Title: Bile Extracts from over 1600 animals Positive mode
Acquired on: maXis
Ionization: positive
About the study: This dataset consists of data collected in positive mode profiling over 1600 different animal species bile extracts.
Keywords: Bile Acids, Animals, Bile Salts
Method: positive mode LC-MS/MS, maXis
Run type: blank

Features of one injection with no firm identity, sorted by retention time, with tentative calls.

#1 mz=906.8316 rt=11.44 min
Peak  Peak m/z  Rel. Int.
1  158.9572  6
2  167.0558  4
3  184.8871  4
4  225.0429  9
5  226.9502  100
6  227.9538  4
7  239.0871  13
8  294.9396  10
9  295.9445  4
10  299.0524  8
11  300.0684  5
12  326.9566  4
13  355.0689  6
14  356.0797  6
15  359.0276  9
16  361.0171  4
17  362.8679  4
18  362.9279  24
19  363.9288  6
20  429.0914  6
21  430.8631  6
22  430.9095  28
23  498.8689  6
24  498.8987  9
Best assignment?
Reads as salt cluster ion (C13H13O26Na14+). This scan alone may not settle the call. Confidence 0.86.

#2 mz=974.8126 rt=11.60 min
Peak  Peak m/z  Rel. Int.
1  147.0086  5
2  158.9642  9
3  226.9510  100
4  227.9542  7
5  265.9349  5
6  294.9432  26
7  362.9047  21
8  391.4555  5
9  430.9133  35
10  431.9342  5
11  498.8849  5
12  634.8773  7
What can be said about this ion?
Tentative composition C63H108NO6+. This scan alone may not settle the call. Much of the strong signal is not assigned to this ion.

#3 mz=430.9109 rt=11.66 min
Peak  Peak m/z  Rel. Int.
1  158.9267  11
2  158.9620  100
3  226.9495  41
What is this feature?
Likely inorganic or metal-containing ion. Confidence 0.80.

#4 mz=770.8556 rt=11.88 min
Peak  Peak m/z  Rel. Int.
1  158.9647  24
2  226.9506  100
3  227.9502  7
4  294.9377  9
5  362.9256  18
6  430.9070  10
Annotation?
Reads as salt cluster ion (C11H7O18F6Na10+). This scan alone may not settle the call. Confidence 0.87.

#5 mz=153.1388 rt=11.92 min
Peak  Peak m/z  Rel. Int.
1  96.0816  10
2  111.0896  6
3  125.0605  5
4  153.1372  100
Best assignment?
Ion formula C9H17N2+; adduct and structure open.

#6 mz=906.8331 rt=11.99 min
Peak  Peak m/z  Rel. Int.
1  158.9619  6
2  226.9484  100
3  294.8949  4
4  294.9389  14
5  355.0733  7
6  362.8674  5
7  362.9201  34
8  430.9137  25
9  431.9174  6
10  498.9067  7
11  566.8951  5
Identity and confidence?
Reads as salt cluster ion (C13H9O22F6Na12+). This scan alone may not settle the call. Confidence 0.79.

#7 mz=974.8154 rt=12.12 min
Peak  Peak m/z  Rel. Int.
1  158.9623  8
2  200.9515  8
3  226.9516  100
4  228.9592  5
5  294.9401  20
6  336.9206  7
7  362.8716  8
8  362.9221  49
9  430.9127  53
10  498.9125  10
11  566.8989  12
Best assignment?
Reads as salt cluster ion (C14H14O28Na15+). Confidence 0.65.

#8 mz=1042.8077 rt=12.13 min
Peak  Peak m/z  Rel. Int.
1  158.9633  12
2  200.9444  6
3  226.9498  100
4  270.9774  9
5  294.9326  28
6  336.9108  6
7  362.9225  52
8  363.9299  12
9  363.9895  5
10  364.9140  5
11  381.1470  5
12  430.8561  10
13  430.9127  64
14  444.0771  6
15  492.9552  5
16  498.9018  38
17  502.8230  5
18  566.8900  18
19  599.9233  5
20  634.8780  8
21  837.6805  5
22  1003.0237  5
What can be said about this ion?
Reads as salt cluster ion (C15H13O28F3Na15+). Confidence 0.95.

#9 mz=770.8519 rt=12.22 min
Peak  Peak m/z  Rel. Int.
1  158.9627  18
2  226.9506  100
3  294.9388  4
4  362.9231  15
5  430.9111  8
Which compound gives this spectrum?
Reads as salt cluster ion (C11H7O18F6Na10+). This scan alone may not settle the call. Confidence 0.88.

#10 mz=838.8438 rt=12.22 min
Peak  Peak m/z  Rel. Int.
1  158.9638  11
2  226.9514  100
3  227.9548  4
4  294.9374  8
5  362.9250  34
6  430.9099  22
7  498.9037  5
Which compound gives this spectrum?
Reads as salt cluster ion (C12H8O20F6Na11+). Confidence 0.89.

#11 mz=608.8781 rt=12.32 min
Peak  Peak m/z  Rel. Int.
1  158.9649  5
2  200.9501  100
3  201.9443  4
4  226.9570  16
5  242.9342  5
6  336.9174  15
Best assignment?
Likely inorganic or metal-containing ion. Confidence 0.80.
